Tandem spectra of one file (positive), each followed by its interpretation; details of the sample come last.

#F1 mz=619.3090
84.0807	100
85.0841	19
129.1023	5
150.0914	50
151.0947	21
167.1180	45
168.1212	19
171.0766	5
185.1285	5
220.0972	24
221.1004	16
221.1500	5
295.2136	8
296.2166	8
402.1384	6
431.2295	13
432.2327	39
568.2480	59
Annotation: C29H43N6O9+; most likely C29H42N6O9 as [M+H]+. No structure assigned. Class: Carboxylic acids and derivatives. A better scan would help confirm this. RT 4.1 min.
Chance of each structure for C29H42N6O9 [M+H]+: CC(C)CC(NC(=O)CNC(=O)C1CC(O)CN1C(=O)C(Cc1ccccc1)NC(=O)CN)C(=O)N1CC(O)CC1C(=O)O (in silico) 0.11; something else 0.89

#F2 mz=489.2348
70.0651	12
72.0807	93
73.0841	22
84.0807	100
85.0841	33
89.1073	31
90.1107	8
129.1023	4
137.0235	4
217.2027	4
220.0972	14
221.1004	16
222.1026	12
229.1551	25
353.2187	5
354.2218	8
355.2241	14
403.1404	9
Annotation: Tentatively Cepaciachelin, NCCCCNC(=O)C(CCCCNC(=O)c1cccc(O)c1O)NC(=O)c1cccc(O)c1O (C24H32N4O7, [M+H]+). A better scan would help confirm this. RT 4.1 min.
Chance of each structure for C24H32N4O7 [M+H]+: Cepaciachelin, NCCCCNC(=O)C(CCCCNC(=O)c1cccc(O)c1O)NC(=O)c1cccc(O)c1O 0.68; something else 0.32

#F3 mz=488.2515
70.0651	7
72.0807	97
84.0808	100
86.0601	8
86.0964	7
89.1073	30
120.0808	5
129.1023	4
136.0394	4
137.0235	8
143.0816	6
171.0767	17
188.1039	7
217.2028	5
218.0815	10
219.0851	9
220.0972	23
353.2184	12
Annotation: C24H34N5O6+; most likely C24H33N5O6 as [M+H]+. No structure assigned. Class: Carboxylic acids and derivatives. A better scan would help confirm this. RT 4.1 min.
Chance of each structure for C24H33N5O6 [M+H]+: CC(C)CC1NC(=O)CNC(=O)C2CC(O)CN2C(=O)C(Cc2ccccc2)NC(=O)CNC1=O (in silico) 0.08; CCC(C)C1NC(=O)CNC(=O)C2CC(O)CN2C(=O)C(Cc2ccccc2)NC(=O)CNC1=O (in silico) 0.06; something else 0.86

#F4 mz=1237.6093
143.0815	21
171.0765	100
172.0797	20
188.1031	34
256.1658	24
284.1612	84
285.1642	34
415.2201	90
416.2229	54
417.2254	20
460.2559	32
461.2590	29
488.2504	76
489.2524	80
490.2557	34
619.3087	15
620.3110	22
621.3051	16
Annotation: C58H85N12O18+; most likely C29H42N6O9 as [2M+H]+. No structure assigned. Another ion of the same compound would help confirm this. RT 4.1 min.

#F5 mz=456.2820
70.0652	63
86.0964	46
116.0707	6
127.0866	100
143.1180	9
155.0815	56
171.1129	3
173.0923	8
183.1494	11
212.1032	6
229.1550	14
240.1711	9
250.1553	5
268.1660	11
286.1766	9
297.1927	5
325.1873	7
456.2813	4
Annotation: Tentatively CCC(C)C(NC(=O)CNC(=O)C(CC(C)C)NC(=O)C1CCCN1C(=O)CN)C(=O)O or a related isomer (C21H37N5O6, [M+H]+). RT 4.2 min.

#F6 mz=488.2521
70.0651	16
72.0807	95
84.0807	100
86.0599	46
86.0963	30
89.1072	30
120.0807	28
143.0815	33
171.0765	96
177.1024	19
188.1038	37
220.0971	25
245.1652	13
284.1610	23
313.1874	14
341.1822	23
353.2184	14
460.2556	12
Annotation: Neutral losses: CO to 460.2556. C24H34N5O6+; most likely C24H33N5O6 as [M+H]+. No structure assigned. A better scan would help confirm this. RT 4.2 min.
Chance of each structure for C24H33N5O6 [M+H]+: CC(C)CC1NC(=O)CNC(=O)C2CC(O)CN2C(=O)C(Cc2ccccc2)NC(=O)CNC1=O (in silico) 0.06; CCC(C)C1NC(=O)CNC(=O)C2CC(O)CN2C(=O)C(Cc2ccccc2)NC(=O)CNC1=O (in silico) 0.05; something else 0.89

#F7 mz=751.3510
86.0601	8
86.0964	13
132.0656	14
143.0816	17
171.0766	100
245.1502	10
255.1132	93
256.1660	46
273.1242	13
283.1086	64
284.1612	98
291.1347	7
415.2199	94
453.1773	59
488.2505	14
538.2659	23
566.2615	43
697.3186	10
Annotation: Tentative composition C32H52N6NaO13+. Another ion of the same compound would help confirm this. RT 4.2 min.

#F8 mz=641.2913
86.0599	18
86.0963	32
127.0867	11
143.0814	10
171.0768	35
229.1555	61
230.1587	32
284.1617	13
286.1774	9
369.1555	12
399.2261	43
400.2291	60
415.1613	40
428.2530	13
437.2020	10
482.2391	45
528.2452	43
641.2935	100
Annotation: C29H42N6NaO9+; most likely C29H42N6O9 as [M+Na]+. No structure assigned. A better scan would help confirm this. RT 4.2 min.

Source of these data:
Source: Burkholderia
Acquired on: Orbitrap ID-X
Study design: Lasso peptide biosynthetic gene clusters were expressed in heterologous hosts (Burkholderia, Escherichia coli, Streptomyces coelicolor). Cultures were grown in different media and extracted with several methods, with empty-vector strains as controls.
This injection: method: Orbitrap ID-X LC-MS/MS; extract: butanol; medium: 2S4G
Data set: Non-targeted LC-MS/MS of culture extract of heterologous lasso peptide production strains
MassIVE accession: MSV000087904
